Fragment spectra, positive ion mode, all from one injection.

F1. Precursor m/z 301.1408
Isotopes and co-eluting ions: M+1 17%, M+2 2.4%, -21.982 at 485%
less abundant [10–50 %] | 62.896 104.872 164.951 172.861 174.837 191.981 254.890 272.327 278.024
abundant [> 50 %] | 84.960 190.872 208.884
Ion formula C16H22NaO4+; adduct and structure open. Another ion of the same compound would help confirm this. Some main peaks are unassigned, so the spectrum may be mixed. Retention 393 s. Energy setting: 30.

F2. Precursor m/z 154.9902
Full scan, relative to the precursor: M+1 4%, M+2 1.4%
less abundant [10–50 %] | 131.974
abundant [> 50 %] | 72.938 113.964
Reads as inorganic or metal-containing ion. Retention 393 s. Energy setting: 30.

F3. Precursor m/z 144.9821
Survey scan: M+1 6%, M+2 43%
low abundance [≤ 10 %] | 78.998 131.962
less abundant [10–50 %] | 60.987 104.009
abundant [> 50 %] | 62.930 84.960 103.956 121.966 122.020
Reads as inorganic or metal-containing ion. A better scan would help confirm this. Retention 394 s. Energy setting: 30.

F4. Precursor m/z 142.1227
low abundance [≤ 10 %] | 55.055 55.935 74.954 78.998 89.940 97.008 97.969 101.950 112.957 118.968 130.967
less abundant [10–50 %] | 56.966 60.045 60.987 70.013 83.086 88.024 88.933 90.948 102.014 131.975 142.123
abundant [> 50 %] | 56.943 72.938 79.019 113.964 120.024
Peaks explained: 83.086 C6H11+, 60.045 C2H6NO+, 55.055 C4H7+. Ion formula probably C8H16NO+. Some main peaks are unassigned, so the spectrum may be mixed. The spectrum may be mixed. Retention 394 s. Energy setting: 30.

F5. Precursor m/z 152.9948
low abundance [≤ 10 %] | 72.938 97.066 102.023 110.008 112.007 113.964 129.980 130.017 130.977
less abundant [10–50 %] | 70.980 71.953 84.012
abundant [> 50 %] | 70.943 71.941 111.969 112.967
Reads as inorganic or metal-containing ion. Retention 394 s. Energy setting: 30.

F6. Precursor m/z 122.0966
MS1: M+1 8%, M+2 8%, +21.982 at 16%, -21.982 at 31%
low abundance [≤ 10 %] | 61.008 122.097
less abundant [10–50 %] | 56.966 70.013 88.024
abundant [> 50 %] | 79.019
Ion formula probably C8H12N+. This spectrum alone may not be enough to confirm it. Some main peaks are unassigned, so the spectrum may be mixed. Retention 394 s. Energy setting: 30.

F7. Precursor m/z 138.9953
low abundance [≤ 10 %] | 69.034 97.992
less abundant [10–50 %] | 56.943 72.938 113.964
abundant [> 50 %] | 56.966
Reads as inorganic or metal-containing ion. The spectrum may be mixed. Retention 394 s. Energy setting: 30.

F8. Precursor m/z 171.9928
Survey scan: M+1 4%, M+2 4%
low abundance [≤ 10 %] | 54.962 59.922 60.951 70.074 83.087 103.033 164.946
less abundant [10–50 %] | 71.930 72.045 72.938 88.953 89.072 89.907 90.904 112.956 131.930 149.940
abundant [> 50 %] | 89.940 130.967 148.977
Reads as inorganic or metal-containing ion. Retention 394 s. Energy setting: 30.

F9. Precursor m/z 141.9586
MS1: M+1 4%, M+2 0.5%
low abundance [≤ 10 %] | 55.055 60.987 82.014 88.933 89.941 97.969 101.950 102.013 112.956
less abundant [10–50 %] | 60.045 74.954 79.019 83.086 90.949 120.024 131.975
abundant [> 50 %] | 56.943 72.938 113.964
Reads as inorganic or metal-containing ion. Retention 395 s. Energy setting: 30.

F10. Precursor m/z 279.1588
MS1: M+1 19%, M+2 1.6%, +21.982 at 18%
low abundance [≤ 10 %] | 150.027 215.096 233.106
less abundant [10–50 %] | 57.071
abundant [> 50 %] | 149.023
[M+H]+ of C16H22O4; a weak lead is Dibutyl phthalate, CCCCOC(=O)c1ccccc1C(=O)OCCCC or something close to it. Likely class: Benzene and substituted derivatives. Retention 395 s. Energy setting: 30.
Possible structures for C16H22O4 [M+H]+ (probability): Dibutyl phthalate, CCCCOC(=O)c1ccccc1C(=O)OCCCC (68%) | Diisobutyl phthalate, CC(C)COC(=O)c1ccccc1C(=O)OCC(C)C (9%) | something else (23%)

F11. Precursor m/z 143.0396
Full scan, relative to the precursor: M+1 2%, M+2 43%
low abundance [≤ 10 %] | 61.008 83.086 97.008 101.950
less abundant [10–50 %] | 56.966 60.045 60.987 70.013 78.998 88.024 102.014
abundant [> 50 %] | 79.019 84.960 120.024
Not annotated. Retention 395 s. Energy setting: 30.

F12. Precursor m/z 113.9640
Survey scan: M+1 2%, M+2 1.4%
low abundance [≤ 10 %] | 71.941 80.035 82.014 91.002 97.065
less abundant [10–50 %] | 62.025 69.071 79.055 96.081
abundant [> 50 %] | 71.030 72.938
Not annotated. Retention 396 s. Energy setting: 30.

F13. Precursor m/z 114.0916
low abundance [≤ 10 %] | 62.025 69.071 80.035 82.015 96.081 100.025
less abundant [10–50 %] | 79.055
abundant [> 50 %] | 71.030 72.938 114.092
Assigned ions: 96.081 C6H10N+, 79.055 C6H7+, 69.071 C5H9+. Ion formula probably C6H12NO+. Some main peaks are unassigned, so the spectrum may be mixed. The spectrum may be mixed. Retention 396 s. Energy setting: 30.

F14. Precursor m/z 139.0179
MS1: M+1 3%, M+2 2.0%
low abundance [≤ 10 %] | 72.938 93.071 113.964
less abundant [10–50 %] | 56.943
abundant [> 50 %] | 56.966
Reads as inorganic or metal-containing ion. Retention 396 s. Energy setting: 30.

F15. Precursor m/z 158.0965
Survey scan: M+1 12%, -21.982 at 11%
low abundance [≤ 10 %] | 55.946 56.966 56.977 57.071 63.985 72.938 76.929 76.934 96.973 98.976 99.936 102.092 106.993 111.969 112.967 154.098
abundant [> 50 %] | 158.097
Ion formula C11H12N+; adduct and structure open. Possibly formed in the source. Retention 397 s. Energy setting: 30.

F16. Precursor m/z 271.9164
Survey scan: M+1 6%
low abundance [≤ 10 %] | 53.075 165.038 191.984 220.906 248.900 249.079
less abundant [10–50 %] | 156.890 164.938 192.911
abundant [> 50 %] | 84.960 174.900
Reads as inorganic or metal-containing ion. Retention 397 s. Energy setting: 30.

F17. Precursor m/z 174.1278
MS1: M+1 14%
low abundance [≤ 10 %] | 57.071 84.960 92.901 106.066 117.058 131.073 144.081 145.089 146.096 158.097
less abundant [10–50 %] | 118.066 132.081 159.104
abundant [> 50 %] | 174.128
Precursor loses C3H6 to 132.081, C4H8 to 118.066. Assigned ions: 158.097 C11H12N+, 144.081 C10H10N+, 132.081 C9H10N+, 118.066 C8H8N+, 106.066 C7H8N+. Likely 2,2,4-Trimethyl-1,2-dihydroquinoline, CC1=CC(C)(C)Nc2ccccc21 (C12H15N, [M+H]+). Likely class: Quinolines and derivatives. Retention 397 s. Energy setting: 30.
Possible structures for C12H15N [M+H]+ (probability): 2,2,4-Trimethyl-1,2-dihydroquinoline, CC1=CC(C)(C)Nc2ccccc21 (88%) | something else (12%)

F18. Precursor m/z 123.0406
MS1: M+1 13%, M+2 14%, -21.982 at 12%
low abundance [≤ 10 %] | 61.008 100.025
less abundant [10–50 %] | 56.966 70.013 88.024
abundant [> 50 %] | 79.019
Reads as magnesium adduct ion (MgC4H7N2O+). Retention 397 s. Energy setting: 30.

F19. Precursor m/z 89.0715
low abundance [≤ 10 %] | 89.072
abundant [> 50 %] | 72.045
Precursor loses NH3 to 72.045. Ion C3H9N2O+, likely [M+H]+ of C3H8N2O; structure open. The spectrum may be mixed. Retention 398 s. Energy setting: 30.
Possible structures for C3H8N2O [M+H]+ (probability): 1,1-Dimethylurea, CN(C)C(N)=O (7%) | beta-alaninamide, NCCC(N)=O (7%) | something else (86%)

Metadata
Organism or sample type: Homo sapiens
MS platform: Thermo Q Exactive Orbitrap
Time: 24 h
Material: cultured cells
Method: positive mode, reversed phase
Strain: 5637 bladder cancer cell line
This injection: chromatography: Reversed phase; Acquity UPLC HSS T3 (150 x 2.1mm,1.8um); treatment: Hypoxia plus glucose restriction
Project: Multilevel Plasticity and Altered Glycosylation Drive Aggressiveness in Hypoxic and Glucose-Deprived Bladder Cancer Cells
